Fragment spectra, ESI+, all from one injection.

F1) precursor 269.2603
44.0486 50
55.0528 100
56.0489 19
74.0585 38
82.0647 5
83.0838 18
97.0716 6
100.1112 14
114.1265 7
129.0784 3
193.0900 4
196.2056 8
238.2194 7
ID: Tentative composition C16H33N2O+. A better scan would help confirm this. RT 3.5 min.

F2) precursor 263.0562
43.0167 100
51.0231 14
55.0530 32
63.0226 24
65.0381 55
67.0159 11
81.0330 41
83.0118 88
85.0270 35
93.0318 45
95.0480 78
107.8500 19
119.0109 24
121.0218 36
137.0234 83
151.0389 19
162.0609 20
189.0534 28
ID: Tentative composition C13H11O6+. RT 3.7 min.
Ranked candidates for C13H10O6 [M+H]+: 2-phenylperoxyperoxybenzoic acid, O=C(O)c1ccccc1OOOOc1ccccc1 5%; CC1=CC(=O)C(=Cc2c(O)cc(C)oc2=O)C(=O)O1 4%; O=C(c1ccc(O)cc1O)c1ccc(O)c(O)c1O 4%; none of these 87%
Assigned peaks: 43.0167 C2H3O+; 51.0231 C4H3+; 63.0226 C5H3+; 65.0381 C5H5+; 81.0330 C5H5O+; 83.0118 C4H3O2+; 85.0270 C4H5O2+; 95.0480 C6H7O+; 137.0234 C7H5O3+; 151.0389 C8H7O3+; 189.0534 C11H9O3+

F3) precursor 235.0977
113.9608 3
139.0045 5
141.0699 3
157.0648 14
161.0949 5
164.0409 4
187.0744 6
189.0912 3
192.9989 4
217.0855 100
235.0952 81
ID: Ion C13H15O4+, likely [M+H]+ of C13H14O4; structure open. A better scan would help confirm this. RT 3.6 min.
Assigned peaks: 161.0949 C11H13O+; 187.0744 C12H11O2+; 217.0855 C13H13O3+; 235.0952 C13H15O4+ (precursor)

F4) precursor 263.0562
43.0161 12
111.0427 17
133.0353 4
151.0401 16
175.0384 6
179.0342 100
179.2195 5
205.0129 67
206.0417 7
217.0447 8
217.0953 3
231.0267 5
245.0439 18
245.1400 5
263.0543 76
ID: Tentative composition C13H11O6+. RT 3.7 min.

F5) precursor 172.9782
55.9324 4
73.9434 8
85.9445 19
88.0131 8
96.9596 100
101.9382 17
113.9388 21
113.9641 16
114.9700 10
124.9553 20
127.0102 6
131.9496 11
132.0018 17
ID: Likely inorganic or metal-containing ion. RT 3.5 min.

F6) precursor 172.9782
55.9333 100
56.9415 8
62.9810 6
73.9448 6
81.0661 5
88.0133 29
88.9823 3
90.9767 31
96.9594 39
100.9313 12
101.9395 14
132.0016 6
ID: Likely inorganic or metal-containing ion. RT 3.6 min.

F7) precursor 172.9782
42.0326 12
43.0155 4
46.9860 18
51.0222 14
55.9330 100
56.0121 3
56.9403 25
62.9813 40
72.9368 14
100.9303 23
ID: Likely inorganic or metal-containing ion. RT 3.7 min.

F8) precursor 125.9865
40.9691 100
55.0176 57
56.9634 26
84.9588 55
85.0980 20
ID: Likely inorganic or metal-containing ion. RT 3.6 min.

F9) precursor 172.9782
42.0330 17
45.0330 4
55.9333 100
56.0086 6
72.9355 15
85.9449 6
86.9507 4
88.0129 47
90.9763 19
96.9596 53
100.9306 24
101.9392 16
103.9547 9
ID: Likely inorganic or metal-containing ion. RT 3.7 min.

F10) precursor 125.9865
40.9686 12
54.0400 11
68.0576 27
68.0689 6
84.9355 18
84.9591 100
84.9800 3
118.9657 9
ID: Likely inorganic or metal-containing ion. A better scan would help confirm this. RT 3.6 min.

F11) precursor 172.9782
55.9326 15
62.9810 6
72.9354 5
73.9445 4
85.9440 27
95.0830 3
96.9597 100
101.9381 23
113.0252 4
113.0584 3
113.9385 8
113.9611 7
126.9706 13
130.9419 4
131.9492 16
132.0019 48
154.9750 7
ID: Likely inorganic or metal-containing ion. RT 3.6 min.

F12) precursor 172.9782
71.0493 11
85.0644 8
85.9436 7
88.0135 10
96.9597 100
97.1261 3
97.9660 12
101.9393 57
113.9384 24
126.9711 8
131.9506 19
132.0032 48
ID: Likely inorganic or metal-containing ion. RT 3.7 min.

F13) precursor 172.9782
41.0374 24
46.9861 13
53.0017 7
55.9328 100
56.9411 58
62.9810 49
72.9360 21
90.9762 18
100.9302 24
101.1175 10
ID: Likely inorganic or metal-containing ion. RT 3.5 min.

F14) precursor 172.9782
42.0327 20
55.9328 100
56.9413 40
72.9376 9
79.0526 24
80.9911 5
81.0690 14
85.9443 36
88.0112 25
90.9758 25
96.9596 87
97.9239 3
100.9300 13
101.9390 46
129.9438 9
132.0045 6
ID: Likely inorganic or metal-containing ion. RT 3.7 min.

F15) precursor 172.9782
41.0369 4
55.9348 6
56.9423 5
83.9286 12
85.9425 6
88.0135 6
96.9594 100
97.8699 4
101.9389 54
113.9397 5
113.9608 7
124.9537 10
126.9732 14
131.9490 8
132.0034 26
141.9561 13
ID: Likely inorganic or metal-containing ion. RT 3.7 min.

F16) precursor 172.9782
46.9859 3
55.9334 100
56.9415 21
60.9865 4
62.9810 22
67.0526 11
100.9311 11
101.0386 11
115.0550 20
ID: Likely inorganic or metal-containing ion. RT 3.6 min.

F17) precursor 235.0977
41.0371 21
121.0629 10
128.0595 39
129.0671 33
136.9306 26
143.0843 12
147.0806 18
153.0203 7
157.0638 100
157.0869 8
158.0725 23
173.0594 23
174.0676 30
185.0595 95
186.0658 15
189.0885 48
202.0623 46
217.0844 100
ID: The ion is C13H15O4+. A better scan would help confirm this. RT 3.6 min.
Assigned peaks: 143.0843 C11H11+; 157.0638 C11H9O+; 158.0725 C11H10O+•; 173.0594 C11H9O2+; 185.0595 C12H9O2+; 186.0658 C12H10O2+•; 217.0844 C13H13O3+

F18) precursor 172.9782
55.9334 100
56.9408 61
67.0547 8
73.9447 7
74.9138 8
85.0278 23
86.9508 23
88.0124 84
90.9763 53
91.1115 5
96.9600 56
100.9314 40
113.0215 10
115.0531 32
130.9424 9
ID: Likely inorganic or metal-containing ion. RT 3.6 min.

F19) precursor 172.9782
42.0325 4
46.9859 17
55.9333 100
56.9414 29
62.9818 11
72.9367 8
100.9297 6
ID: Likely inorganic or metal-containing ion. RT 3.7 min.

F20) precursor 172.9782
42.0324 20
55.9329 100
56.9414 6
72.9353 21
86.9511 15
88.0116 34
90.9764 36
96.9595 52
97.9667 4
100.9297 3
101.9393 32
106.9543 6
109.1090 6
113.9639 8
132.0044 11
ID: Likely inorganic or metal-containing ion. RT 3.5 min.

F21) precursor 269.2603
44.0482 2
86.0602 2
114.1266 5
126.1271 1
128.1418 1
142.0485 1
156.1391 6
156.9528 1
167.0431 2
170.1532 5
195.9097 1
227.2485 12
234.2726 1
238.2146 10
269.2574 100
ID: Ion C16H33N2O+, likely [M+H]+ of C16H32N2O; structure open. A better scan would help confirm this. RT 3.5 min.
Assigned peaks: 44.0482 C2H6N+; 86.0602 C4H8NO+; 114.1266 C7H16N+; 126.1271 C8H16N+; 128.1418 C8H18N+; 170.1532 C10H20NO+; 238.2146 C15H28NO+; 269.2574 C16H33N2O+ (precursor)

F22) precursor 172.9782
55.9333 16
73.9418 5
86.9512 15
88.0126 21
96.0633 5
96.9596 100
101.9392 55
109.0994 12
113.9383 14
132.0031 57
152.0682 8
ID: Likely inorganic or metal-containing ion. RT 3.6 min.

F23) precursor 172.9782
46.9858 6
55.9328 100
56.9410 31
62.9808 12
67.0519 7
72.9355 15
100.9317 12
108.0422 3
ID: Likely inorganic or metal-containing ion. RT 3.6 min.

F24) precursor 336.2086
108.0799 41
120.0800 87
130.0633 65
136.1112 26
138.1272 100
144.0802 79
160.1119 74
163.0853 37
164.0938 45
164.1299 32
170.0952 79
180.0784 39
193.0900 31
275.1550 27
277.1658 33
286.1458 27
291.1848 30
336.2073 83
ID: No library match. Tentative formulas, best first: C21H26N3O+ (77% of fragment height). Top candidate: [M+H]+ of C21H25N3O. Under C21H26N3O+: fragment formulas: 291.1848 C20H23N2+, 170.0952 C12H12N+, 163.0853 C9H11N2O+, 160.1119 C11H14N+, 144.0802 C10H10N+, 138.1272 C9H16N+, 136.1112 C9H14N+, 130.0633 C9H8N+, 120.0800 C8H10N+, 108.0799 C7H10N+. RT 3.6 min.

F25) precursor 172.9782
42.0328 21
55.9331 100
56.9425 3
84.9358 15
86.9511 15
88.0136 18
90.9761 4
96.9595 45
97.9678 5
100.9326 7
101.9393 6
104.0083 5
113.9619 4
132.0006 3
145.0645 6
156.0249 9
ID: Likely inorganic or metal-containing ion. RT 3.7 min.

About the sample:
Source: Aspergillus parvulus
Acquired on: 6545 Q-TOF LC/MS
Sample: setting: agar plate screening; strain: IBT 22039; medium: malt extract autolysate agar
Project: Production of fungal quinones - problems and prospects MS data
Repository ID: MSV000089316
